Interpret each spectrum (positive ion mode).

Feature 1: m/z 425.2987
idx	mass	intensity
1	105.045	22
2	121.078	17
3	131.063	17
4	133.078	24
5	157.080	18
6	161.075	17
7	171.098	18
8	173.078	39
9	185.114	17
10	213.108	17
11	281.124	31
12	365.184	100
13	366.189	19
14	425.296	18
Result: Fragments with one fitting formula: 105.045 C6H5N2+. Retention time: 5.6 min.

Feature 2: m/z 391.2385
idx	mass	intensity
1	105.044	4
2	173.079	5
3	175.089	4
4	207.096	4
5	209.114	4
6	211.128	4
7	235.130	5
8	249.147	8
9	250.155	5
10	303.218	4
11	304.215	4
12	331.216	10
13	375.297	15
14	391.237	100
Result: Precursor loses C2H4O2 to 331.216. Fragments with one fitting formula: 105.044 C6H5N2+. Retention time: 5.7 min.

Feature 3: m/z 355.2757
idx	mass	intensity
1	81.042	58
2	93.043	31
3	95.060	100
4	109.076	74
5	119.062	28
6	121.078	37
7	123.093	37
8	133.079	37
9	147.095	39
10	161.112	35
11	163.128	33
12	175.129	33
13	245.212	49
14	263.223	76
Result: Ranked ion formulas (unconfirmed): C23H35N2O+ (score 0.77, explains 30%). The first would be C23H34N2O as [M+H]+. Under C23H35N2O+: peaks explained: 109.076 C6H9N2+, 95.060 C5H7N2+. Retention time: 5.7 min.

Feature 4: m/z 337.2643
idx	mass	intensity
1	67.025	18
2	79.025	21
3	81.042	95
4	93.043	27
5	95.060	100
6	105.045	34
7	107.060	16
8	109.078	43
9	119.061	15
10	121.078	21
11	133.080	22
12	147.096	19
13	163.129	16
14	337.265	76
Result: Best ion formula, uncertain: C21H38OP+. Possibly formed in the source. Some main peaks are unassigned, so the spectrum may be mixed. Retention time: 5.7 min.

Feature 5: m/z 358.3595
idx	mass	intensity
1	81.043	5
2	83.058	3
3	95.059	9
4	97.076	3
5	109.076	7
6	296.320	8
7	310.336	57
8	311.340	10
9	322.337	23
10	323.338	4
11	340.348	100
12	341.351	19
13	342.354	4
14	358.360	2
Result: Precursor loses H2O to 340.348, 2 H2O to 322.337. Fragments with one fitting formula: 109.076 C6H9N2+. Retention time: 5.8 min.

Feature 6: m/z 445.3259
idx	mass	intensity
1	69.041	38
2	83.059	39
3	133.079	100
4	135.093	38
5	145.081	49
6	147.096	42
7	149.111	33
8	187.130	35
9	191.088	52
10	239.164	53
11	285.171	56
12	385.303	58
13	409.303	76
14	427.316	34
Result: Precursor loses H2O to 427.316, 2 H2O to 409.303, C2H4O2 to 385.303. Retention time: 5.9 min.

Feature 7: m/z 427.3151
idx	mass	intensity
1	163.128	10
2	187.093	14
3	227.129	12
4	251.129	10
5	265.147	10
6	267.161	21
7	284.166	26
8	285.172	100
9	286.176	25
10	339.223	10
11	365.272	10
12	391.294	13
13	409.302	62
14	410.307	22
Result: Precursor loses H2O to 409.302, 2 H2O to 391.294. Retention time: 5.9 min.

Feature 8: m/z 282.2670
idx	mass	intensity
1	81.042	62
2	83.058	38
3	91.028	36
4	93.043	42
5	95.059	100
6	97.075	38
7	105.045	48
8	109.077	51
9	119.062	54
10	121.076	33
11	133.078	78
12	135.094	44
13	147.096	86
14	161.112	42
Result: Fragments with one fitting formula: 109.077 C6H9N2+. Retention time: 6.0 min.

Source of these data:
Organism or sample type: Polyozellus atrolazulins
Instrument: impact HD
Run details: material: mushroom fruiting body tissue; extract: methanol; setting: wild collected, mushroom festival, rural
Dataset: Mount Pisgah Mushrooms 2019 Samples
Keywords: Mushrooms, Mount Pisgah
